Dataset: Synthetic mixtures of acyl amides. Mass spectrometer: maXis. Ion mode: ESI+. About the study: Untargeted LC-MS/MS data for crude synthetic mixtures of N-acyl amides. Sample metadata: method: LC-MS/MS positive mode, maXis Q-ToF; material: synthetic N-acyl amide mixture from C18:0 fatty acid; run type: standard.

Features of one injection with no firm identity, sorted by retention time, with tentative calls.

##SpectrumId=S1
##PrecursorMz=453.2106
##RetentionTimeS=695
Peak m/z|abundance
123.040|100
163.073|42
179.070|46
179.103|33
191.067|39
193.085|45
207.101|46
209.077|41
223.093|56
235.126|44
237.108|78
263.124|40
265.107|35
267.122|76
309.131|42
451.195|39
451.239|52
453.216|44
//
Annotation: C21H34NaO9+; most likely C21H34O9 as [M+Na]+. No structure assigned. (p = 0.71).
Annotated peaks: 309.131 C16H21O6+ (C5H13NaO3 lost); 267.122 C14H19O5+ (C7H15NaO4 lost); 265.107 C14H17O5+ (C7H17NaO4 lost); 263.124 C13H20NaO4+ (C8H14O5 lost); 223.093 C10H16NaO4+; 209.077 C9H14NaO4+; 207.101 C12H15O3+; 193.085 C11H13O3+; 191.067 C9H12NaO3+; 179.103 C9H16NaO2+; 179.070 C10H11O3+; 163.073 C8H12NaO2+

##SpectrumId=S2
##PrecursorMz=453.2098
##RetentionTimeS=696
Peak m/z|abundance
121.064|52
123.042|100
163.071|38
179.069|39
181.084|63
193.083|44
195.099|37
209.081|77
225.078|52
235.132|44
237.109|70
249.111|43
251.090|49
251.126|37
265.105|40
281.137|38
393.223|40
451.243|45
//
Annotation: Tentative composition C21H34NaO9+. This scan alone may not settle the call. (p = 0.77).
Annotated peaks: 281.137 C15H21O5+ (C6H13NaO4 lost); 249.111 C14H17O4+; 237.109 C11H18NaO4+; 235.132 C14H19O3+; 209.081 C11H13O4+; 195.099 C9H16NaO3+; 193.083 C9H14NaO3+; 179.069 C10H11O3+; 121.064 C8H9O+

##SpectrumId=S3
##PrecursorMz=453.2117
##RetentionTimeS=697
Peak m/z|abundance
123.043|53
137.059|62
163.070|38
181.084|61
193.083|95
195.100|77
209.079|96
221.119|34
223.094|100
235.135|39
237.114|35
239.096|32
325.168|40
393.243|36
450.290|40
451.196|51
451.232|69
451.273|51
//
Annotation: Tentative composition C21H34NaO9+. This scan alone may not settle the call. (p = 0.69).
Annotated peaks: 223.094 C10H16NaO4+; 209.079 C9H14NaO4+; 195.100 C9H16NaO3+; 193.083 C9H14NaO3+; 181.084 C8H14NaO3+; 137.059 C8H9O2+

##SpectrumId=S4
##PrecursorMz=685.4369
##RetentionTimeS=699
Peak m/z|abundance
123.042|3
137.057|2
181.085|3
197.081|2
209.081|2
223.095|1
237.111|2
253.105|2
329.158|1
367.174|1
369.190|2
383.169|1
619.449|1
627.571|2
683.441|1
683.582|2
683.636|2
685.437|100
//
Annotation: Ion formula C42H63NaO4P+; adduct and structure open. Another ion of the same compound would help confirm this.

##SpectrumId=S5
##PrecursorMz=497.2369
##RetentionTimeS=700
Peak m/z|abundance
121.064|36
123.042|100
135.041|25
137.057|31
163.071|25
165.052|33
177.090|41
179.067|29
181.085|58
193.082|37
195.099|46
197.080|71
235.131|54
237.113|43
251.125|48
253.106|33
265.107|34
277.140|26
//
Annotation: C23H38NaO10+; most likely C23H38O10 as [M+Na]+. No structure assigned. This scan alone may not settle the call. (p = 0.84).
Annotated peaks: 277.140 C14H22NaO4+; 265.107 C14H17O5+; 253.106 C13H17O5+; 251.125 C12H20NaO4+; 197.080 C10H13O4+; 195.099 C9H16NaO3+; 181.085 C10H13O3+; 179.067 C8H12NaO3+; 177.090 C11H13O2+; 165.052 C7H10NaO3+; 137.057 C6H10NaO2+; 135.041 C6H8NaO2+; 121.064 C8H9O+

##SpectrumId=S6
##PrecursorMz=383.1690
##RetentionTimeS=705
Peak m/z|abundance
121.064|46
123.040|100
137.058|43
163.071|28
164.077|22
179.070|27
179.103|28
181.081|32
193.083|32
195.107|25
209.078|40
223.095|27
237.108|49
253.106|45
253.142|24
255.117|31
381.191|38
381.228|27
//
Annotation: Tentative composition C17H28NaO8+. This scan alone may not settle the call.

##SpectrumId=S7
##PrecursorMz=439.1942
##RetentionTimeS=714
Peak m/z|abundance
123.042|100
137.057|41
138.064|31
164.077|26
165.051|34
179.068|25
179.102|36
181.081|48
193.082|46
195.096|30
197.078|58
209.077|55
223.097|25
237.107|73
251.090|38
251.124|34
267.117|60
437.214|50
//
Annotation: No formula scored well. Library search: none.

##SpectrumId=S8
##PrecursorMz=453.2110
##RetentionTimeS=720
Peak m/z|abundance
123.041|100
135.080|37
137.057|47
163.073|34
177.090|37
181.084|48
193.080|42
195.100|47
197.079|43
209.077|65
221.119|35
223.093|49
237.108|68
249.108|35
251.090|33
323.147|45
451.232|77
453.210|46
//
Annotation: Tentative composition C21H34NaO9+. This scan alone may not settle the call. (p = 0.78).
Annotated peaks: 453.210 C21H34NaO9+ precursor; 323.147 C15H24NaO6+ (C6H10O3 lost); 249.108 C12H18NaO4+; 223.093 C10H16NaO4+; 209.077 C9H14NaO4+; 197.079 C8H14NaO4+; 181.084 C8H14NaO3+; 177.090 C11H13O2+; 163.073 C8H12NaO2+; 137.057 C6H10NaO2+; 135.080 C9H11O+

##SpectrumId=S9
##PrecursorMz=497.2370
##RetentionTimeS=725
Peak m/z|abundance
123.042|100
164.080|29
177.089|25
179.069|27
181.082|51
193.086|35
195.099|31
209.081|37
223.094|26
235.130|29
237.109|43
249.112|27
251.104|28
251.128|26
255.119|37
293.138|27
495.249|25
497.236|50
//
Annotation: C23H38NaO10+; most likely C23H38O10 as [M+Na]+. No structure assigned. This scan alone may not settle the call. (p = 0.84).
Annotated peaks: 497.236 C23H38NaO10+ precursor; 293.138 C16H21O5+; 251.128 C14H19O4+; 249.112 C14H17O4+; 237.109 C11H18NaO4+; 235.130 C12H20NaO3+; 223.094 C10H16NaO4+; 209.081 C11H13O4+; 195.099 C9H16NaO3+; 193.086 C11H13O3+; 181.082 C8H14NaO3+; 179.069 C10H11O3+

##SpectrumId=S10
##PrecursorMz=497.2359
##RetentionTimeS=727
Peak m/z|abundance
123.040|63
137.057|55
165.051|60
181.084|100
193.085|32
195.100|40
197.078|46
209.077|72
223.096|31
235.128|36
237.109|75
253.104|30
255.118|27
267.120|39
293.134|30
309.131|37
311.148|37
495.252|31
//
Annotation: C23H38NaO10+; most likely C23H38O10 as [M+Na]+. No structure assigned. This scan alone may not settle the call. (p = 0.84).
Annotated peaks: 311.148 C16H23O6+ (C7H15NaO4 lost); 309.131 C14H22NaO6+ (C9H16O4 lost); 293.134 C14H22NaO5+; 267.120 C12H20NaO5+; 253.104 C11H18NaO5+; 237.109 C11H18NaO4+; 223.096 C12H15O4+; 209.077 C9H14NaO4+; 197.078 C8H14NaO4+; 195.100 C11H15O3+; 193.085 C11H13O3+; 181.084 C8H14NaO3+; 137.057 C6H10NaO2+

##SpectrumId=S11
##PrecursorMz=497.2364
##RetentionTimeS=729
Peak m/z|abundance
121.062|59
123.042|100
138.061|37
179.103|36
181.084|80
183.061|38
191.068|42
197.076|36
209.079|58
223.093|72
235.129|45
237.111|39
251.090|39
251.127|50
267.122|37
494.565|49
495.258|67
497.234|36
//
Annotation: C23H38NaO10+; most likely C23H38O10 as [M+Na]+. No structure assigned. This scan alone may not settle the call. (p = 0.76).
Annotated peaks: 497.234 C23H38NaO10+ precursor; 267.122 C14H19O5+; 251.127 C14H19O4+; 237.111 C13H17O4+; 235.129 C12H20NaO3+; 223.093 C10H16NaO4+; 209.079 C9H14NaO4+; 191.068 C9H12NaO3+; 121.062 C6H10NaO+

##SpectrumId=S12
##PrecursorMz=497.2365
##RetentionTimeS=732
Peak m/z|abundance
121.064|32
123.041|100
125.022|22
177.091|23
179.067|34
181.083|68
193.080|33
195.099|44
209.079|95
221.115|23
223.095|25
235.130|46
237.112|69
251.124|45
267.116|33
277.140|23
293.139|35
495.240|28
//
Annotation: Tentative composition C23H38NaO10+. (p = 0.67).
Annotated peaks: 277.140 C14H22NaO4+; 267.116 C21H15+; 251.124 C12H20NaO4+; 237.112 C13H17O4+; 235.130 C12H20NaO3+; 221.115 C11H18NaO3+; 209.079 C9H14NaO4+; 195.099 C9H16NaO3+; 181.083 C8H14NaO3+; 179.067 C8H12NaO3+; 177.091 C11H13O2+; 125.022 C6H5O3+; 121.064 C8H9O+

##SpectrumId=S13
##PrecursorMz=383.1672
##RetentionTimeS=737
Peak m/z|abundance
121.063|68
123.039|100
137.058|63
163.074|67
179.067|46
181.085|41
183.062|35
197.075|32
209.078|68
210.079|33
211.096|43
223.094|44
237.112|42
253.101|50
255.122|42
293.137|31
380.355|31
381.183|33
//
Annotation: Tentative composition C17H28NaO8+. This scan alone may not settle the call.

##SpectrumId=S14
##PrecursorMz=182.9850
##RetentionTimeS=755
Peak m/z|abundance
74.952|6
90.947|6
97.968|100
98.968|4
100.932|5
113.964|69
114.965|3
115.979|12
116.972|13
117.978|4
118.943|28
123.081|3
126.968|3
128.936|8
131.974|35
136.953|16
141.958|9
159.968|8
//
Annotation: Likely inorganic or metal-containing ion. (p = 0.80)
